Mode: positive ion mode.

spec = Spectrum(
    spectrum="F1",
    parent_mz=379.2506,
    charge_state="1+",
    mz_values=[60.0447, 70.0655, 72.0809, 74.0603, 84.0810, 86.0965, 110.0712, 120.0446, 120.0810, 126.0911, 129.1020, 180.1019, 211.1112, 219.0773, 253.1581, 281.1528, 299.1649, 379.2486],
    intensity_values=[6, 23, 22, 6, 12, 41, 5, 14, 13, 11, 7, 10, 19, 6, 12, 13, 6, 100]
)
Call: Tentative formulas, best first: C23H31N4O+ 0.09. Small ions: 120.0810 C8H10N+, 86.0965 C5H12N+, 84.0810 C5H10N+, 74.0603 C3H8NO+, 72.0809 C4H10N+, 70.0655 C4H8N+, 60.0447 C2H6NO+. Eluted at 2.3 min.

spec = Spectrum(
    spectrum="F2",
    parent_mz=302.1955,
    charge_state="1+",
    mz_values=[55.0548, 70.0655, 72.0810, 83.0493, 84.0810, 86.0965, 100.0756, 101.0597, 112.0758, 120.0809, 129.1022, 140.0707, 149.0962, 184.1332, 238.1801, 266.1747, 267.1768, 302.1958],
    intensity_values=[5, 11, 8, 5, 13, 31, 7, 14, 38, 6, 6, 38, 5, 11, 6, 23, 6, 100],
    label=["C4H7+", "C4H8N+", "C4H10N+", "C5H7O+", "C5H10N+", "C5H12N+", "C5H10NO+", "C5H9O2+", "C6H10NO+", "C8H10N+", "", "C7H10NO2+", "C10H13O+", "C10H18NO2+", "C14H24NO2+", "C15H24NO3+", "", "precursor"]
)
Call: Ion C15H28NO5+, likely [M+H]+ of C15H27NO5; structure open. This scan alone may not settle the call. Confidence 0.85. Eluted at 2.2 min.

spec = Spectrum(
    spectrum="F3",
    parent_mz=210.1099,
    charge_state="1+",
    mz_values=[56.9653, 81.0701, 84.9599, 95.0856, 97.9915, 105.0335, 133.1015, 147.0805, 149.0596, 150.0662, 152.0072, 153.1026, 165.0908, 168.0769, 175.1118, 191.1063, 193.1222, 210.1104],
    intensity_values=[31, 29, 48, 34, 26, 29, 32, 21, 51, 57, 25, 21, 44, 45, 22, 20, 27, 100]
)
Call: Ion formula C9H17NNaO3+; adduct and structure open. This ion alone may not settle the call. Eluted at 2.2 min.

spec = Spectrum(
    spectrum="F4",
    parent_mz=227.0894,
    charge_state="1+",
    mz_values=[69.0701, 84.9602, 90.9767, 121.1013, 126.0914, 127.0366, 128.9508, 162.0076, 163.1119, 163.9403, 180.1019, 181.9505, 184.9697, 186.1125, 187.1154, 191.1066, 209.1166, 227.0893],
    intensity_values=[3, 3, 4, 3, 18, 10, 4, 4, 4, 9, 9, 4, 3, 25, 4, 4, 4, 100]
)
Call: Ion formula probably C9H16NaO5+. Eluted at 2.2 min.

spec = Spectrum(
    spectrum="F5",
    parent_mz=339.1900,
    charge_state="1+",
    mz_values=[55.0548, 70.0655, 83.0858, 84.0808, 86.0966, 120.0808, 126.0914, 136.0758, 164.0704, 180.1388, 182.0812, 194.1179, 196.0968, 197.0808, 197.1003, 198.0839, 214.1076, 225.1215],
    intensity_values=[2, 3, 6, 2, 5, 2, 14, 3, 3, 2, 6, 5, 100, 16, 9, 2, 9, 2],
    label=["", "", "C6H11+", "", "C5H12N+", "", "C7H12NO+", "", "", "", "C9H12NO3+", "C11H16NO2+", "C10H14NO3+", "C10H13O4+", "", "", "C10H16NO4+", ""]
)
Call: Ion formula probably C17H27N2O5+. This scan alone may not settle the call. Confidence 0.62. Eluted at 2.3 min.

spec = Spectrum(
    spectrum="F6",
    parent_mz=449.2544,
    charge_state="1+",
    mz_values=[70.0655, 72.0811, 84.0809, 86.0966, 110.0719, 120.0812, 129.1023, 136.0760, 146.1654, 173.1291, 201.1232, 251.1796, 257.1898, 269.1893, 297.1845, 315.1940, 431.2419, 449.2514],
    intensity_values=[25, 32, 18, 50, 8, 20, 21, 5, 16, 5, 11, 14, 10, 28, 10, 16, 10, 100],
    label=["C4H8N+", "C4H10N+", "C5H10N+", "C5H12N+", "C5H8N3+", "C8H10N+", "C6H13N2O+", "C8H10NO+", "C7H20N3+", "C8H17N2O2+", "C9H17N2O3+", "C19H23+", "C18H25O+", "C19H25O+", "C20H25O2+", "", "C26H31N4O2+", "precursor"]
)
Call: Ion formula probably C26H33N4O3+. Confidence 0.55. Eluted at 2.3 min.

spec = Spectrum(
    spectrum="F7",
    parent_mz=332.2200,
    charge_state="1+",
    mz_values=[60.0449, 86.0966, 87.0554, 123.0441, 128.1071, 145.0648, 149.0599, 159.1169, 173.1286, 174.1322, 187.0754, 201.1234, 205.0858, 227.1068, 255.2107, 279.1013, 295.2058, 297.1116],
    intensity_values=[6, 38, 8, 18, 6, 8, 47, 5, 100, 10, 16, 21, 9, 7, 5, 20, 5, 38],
    label=["C2H6NO+", "C5H12N+", "C3H7N2O+", "C7H7O2+", "C7H14NO+", "C10H9O+", "C9H9O2+", "C12H15+", "C8H17N2O2+", "", "", "C9H17N2O3+", "", "", "", "", "", ""]
)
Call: [M+H]+ of C15H29N3O5; a weak lead is Ser-Ile-Ile, CCC(C)C(NC(=O)C(NC(=O)C(N)CO)C(C)CC)C(=O)O or something close to it. Likely class: Carboxylic acids and derivatives. Confidence 0.51. Eluted at 2.2 min.
Candidates for C15H29N3O5 [M+H]+, with the chance of each: Ser-Ile-Ile, CCC(C)C(NC(=O)C(NC(=O)C(N)CO)C(C)CC)C(=O)O: 0.08 | Ser-Leu-Leu, CC(C)CC(NC(=O)C(CC(C)C)NC(=O)C(N)CO)C(=O)O: 0.04 | Ser-Ile-Leu, CCC(C)C(NC(=O)C(N)CO)C(=O)NC(CC(C)C)C(=O)O: 0.03 | something else: 0.85

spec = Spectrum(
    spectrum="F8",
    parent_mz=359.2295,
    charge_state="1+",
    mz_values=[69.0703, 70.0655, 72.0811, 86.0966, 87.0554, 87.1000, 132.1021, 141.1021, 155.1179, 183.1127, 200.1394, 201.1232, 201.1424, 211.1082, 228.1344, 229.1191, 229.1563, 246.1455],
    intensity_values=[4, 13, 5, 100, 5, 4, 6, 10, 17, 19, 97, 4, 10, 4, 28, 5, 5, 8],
    label=["", "C4H8N+", "C4H10N+", "C5H12N+", "C3H7N2O+", "", "C6H14NO2+", "C7H13N2O+", "C8H15N2O+", "C9H15N2O2+", "C9H18N3O2+", "", "", "", "C10H18N3O3+", "C10H17N2O4+", "C11H21N2O3+", "C10H20N3O4+"]
)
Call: [M+H]+ of C16H30N4O5; a weak lead is Asn-Leu-Ile, CCC(C)C(NC(=O)C(CC(C)C)NC(=O)C(N)CC(N)=O)C(=O)O or something close to it. Confidence 0.52. Eluted at 2.2 min.

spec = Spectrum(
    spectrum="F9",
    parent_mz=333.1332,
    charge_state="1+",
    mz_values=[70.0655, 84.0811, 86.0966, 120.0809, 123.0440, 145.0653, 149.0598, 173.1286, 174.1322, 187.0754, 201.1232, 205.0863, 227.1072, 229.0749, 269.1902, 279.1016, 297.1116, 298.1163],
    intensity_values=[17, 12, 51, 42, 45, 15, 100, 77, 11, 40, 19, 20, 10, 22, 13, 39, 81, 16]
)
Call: Neutral losses: 2 H2O to 297.1116, 3 H2O to 279.1016, C6H10O4 to 187.0754. Small ions: 120.0809 C8H10N+, 86.0966 C5H12N+, 84.0811 C5H10N+, 70.0655 C4H8N+. Eluted at 2.2 min.

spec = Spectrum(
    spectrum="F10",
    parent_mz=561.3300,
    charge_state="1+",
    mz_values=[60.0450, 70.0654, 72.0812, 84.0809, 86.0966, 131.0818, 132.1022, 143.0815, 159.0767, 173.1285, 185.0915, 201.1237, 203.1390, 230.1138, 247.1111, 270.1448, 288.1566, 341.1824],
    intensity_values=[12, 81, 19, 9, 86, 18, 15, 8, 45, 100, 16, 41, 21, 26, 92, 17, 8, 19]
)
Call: Small ions: 86.0966 C5H12N+, 84.0809 C5H10N+, 72.0812 C4H10N+, 70.0654 C4H8N+, 60.0450 C2H6NO+. Eluted at 2.3 min.

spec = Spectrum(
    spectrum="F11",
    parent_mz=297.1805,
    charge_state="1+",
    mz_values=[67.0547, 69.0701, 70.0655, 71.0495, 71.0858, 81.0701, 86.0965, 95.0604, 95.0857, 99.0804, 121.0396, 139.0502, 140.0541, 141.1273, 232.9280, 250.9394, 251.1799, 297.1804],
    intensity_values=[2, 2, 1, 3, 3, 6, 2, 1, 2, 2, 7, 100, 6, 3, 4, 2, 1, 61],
    label=["", "", "", "", "", "C6H9+", "", "", "", "", "C6H5N2O+", "C6H7N2O2+", "", "", "", "", "", "precursor"]
)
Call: Ion formula probably C15H25N2O4+. This spectrum alone may not be enough to confirm it. Confidence 0.64. Eluted at 2.3 min.

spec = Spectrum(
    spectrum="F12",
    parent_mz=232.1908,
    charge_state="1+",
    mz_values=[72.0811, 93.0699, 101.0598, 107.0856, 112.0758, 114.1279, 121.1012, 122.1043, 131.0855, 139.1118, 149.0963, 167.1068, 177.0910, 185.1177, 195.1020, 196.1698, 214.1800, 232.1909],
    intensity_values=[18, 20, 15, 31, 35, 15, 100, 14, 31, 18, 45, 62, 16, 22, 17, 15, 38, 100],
    label=["C4H10N+", "C7H9+", "C5H9O2+", "C8H11+", "C6H10NO+", "C7H16N+", "C9H13+", "", "", "C9H15O+", "", "", "", "", "", "C12H22NO+", "C12H24NO2+", "precursor"]
)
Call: Ion formula probably C12H26NO3+. Confidence 0.57. Eluted at 2.2 min.

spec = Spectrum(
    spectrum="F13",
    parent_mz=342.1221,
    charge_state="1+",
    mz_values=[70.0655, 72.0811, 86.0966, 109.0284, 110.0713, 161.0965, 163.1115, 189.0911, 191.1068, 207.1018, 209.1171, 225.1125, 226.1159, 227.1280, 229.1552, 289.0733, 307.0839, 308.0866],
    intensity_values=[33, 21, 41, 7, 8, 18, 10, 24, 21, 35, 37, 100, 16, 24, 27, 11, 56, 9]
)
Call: Ion formula probably C12H24NO8S+. Much of the strong signal is not assigned to this ion. Eluted at 2.2 min.

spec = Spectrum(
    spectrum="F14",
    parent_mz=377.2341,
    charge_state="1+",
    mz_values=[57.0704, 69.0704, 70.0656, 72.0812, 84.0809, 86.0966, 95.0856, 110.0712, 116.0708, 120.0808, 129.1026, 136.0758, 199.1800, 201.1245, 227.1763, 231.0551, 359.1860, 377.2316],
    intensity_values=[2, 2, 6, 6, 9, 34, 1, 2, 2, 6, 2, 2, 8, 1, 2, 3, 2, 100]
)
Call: Small ions: 120.0808 C8H10N+, 116.0708 C5H10NO2+, 86.0966 C5H12N+, 84.0809 C5H10N+, 72.0812 C4H10N+, 70.0656 C4H8N+, 57.0704 C4H9+. Eluted at 2.3 min.

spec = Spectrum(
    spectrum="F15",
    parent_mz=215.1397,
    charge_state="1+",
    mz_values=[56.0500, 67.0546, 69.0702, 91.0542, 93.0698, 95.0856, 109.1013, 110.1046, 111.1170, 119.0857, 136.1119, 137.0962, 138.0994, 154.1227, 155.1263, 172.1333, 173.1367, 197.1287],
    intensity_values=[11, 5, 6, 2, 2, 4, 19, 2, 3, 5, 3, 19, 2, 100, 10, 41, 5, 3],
    label=["C3H6N+", "C5H7+", "C5H9+", "", "", "", "C8H13+", "", "", "C9H11+", "", "C9H13O+", "", "C9H16NO+", "", "C9H18NO2+", "", ""]
)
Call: [M+H]+ of C10H18N2O3, probably Dethiobiotin, CC1NC(=O)NC1CCCCCC(=O)O. Confidence 0.78. Eluted at 2.2 min.
Candidates for C10H18N2O3 [M+H]+, with the chance of each: Dethiobiotin, CC1NC(=O)NC1CCCCCC(=O)O: 0.78 | something else: 0.22

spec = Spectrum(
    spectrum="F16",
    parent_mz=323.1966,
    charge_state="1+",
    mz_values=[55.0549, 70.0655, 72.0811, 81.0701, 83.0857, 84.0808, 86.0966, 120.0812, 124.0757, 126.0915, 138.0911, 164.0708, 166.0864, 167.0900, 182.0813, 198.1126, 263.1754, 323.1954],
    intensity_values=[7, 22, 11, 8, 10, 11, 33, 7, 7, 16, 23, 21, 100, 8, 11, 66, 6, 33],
    label=["C4H7+", "C4H8N+", "C4H10N+", "C6H9+", "C6H11+", "C5H10N+", "C5H12N+", "C8H10N+", "C7H10NO+", "C7H12NO+", "C8H12NO+", "C9H10NO2+", "C9H12NO2+", "", "C9H12NO3+", "C10H16NO3+", "C15H23N2O2+", "precursor"]
)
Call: Ion formula probably C17H27N2O4+. This spectrum alone may not be enough to confirm it. Confidence 0.68. Eluted at 2.3 min.

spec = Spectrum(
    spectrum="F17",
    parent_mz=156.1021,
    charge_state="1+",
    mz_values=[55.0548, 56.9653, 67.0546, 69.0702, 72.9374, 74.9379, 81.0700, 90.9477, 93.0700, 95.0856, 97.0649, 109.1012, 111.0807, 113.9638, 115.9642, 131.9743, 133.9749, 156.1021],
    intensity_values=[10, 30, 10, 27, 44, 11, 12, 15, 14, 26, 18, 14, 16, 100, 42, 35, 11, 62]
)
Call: Ion formula C8H14NO2+; adduct and structure open. Much of the strong signal is not assigned to this ion. Eluted at 2.2 min.

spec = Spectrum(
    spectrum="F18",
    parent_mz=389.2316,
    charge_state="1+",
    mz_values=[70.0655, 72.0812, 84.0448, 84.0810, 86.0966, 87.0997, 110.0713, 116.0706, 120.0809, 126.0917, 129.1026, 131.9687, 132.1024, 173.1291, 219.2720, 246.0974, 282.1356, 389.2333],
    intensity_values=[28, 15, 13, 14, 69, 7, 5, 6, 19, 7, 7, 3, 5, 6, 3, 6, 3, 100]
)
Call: Small ions: 120.0809 C8H10N+, 116.0706 C5H10NO2+, 86.0966 C5H12N+, 84.0810 C5H10N+, 84.0448 C4H6NO+, 72.0812 C4H10N+, 70.0655 C4H8N+. Eluted at 2.3 min.

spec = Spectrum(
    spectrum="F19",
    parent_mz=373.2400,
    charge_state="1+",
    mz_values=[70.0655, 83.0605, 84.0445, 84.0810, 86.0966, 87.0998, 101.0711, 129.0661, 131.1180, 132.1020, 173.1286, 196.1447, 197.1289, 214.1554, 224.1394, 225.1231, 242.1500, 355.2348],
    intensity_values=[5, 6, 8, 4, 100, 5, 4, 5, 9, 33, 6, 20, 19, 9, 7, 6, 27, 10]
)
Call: Small ions: 86.0966 C5H12N+, 84.0445 C4H6NO+, 83.0605 C4H7N2+. Eluted at 2.2 min.

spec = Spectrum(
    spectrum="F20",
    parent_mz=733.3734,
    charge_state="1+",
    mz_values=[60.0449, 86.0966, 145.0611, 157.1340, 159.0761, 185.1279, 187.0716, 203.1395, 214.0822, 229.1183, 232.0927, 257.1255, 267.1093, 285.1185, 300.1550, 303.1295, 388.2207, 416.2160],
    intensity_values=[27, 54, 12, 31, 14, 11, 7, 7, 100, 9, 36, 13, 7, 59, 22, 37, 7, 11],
    label=["C2H6NO+", "C5H12N+", "C5H9N2O3+", "C8H17N2O+", "C6H11N2O3+", "C9H17N2O2+", "", "C9H19N2O3+", "", "", "", "", "", "", "", "", "", ""]
)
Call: Ion C30H53N8O13+, likely [M+H]+ of C30H52N8O13; structure open. Confidence 0.77. Eluted at 2.3 min.

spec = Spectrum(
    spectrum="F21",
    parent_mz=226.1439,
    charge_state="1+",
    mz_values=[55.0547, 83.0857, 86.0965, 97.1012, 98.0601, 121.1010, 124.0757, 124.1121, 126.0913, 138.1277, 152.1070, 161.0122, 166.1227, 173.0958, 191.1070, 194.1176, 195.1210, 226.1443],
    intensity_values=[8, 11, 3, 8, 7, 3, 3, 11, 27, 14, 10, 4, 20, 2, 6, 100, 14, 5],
    label=["C4H7+", "C6H11+", "", "C7H13+", "C5H8NO+", "", "", "C8H14N+", "C7H12NO+", "C9H16N+", "C9H14NO+", "", "C10H16NO+", "", "C12H15O2+", "C11H16NO2+", "", "precursor"]
)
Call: Ion C12H20NO3+, likely [M+H]+ of C12H19NO3; structure open. Confidence 0.87. Eluted at 2.3 min.

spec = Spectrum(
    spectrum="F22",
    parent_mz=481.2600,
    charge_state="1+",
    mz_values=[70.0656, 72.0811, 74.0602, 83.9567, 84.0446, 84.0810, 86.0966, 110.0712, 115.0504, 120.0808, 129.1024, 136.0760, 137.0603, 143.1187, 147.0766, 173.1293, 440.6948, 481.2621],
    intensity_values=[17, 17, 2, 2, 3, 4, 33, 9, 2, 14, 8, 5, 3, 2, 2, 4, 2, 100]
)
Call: Small ions: 143.1187 C7H15N2O+, 120.0808 C8H10N+, 86.0966 C5H12N+, 84.0810 C5H10N+, 84.0446 C4H6NO+, 74.0602 C3H8NO+, 72.0811 C4H10N+, 70.0656 C4H8N+. Eluted at 2.3 min.

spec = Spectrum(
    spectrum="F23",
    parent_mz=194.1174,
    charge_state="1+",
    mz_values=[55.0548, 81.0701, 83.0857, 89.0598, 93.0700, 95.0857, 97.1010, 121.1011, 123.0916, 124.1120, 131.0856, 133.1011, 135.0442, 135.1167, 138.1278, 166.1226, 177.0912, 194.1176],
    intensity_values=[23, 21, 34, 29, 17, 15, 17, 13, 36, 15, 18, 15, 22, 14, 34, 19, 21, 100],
    label=["C4H7+", "C6H9+", "C6H11+", "", "C7H9+", "C7H11+", "C7H13+", "C9H13+", "", "C8H14N+", "C10H11+", "C10H13+", "C8H7O2+", "C10H15+", "C9H16N+", "C10H16NO+", "C11H13O2+", "precursor"]
)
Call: Ion C11H16NO2+, likely [M+H]+ of C11H15NO2; structure open. Confidence 0.72. Eluted at 2.3 min.
Candidates for C11H15NO2 [M+H]+, with the chance of each: 3,4-Methylenedioxy-N-methylamphetamine (MDMA), CNC(C)Cc1ccc2c(c1)OCO2: 0.06 | spiro[bicyclo[2.2.1]heptane-2,3'-piperidine]-2',6'-dione, O=C1CCC2(CC3CCC2C3)C(=O)N1: 0.05 | 2-oxa-4-azatetracyclo[6.3.1.16,10.01,5]tridecan-3-one, O=C1NC2C3CC4CC(C3)CC2(C4)O1: 0.05 | something else: 0.84

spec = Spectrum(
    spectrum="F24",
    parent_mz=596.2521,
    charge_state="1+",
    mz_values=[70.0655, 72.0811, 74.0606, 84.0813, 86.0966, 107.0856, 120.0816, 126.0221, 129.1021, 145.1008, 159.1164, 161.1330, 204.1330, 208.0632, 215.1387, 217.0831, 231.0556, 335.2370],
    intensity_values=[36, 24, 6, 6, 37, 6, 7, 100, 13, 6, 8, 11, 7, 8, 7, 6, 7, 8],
    label=["C4H8N+", "C4H10N+", "C3H8NO+", "C5H10N+", "C5H12N+", "C8H11+", "C8H10N+", "C2H8NO3S+", "", "C11H13+", "C12H15+", "C12H17+", "", "C7H14NO4S+", "", "", "", "C24H31O+"]
)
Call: Ion C26H46NO10S2+, likely [M+H]+ of C26H45NO10S2; structure open. Likely class: Steroids and steroid derivatives. This scan alone may not settle the call. Confidence 0.81. Eluted at 2.3 min.

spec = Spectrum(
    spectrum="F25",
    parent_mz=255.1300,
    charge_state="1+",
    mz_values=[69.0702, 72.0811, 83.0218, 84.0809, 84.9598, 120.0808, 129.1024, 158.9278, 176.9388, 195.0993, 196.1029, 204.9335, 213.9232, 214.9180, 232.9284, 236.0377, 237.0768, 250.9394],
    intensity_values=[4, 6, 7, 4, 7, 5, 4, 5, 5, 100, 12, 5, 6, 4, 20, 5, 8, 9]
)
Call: Small ions: 72.0811 C4H10N+. Eluted at 2.2 min.

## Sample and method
Sample origin: Rattus norvegicus
MS platform: Q Exactive
Material: feces
Project: ONR RatStudy
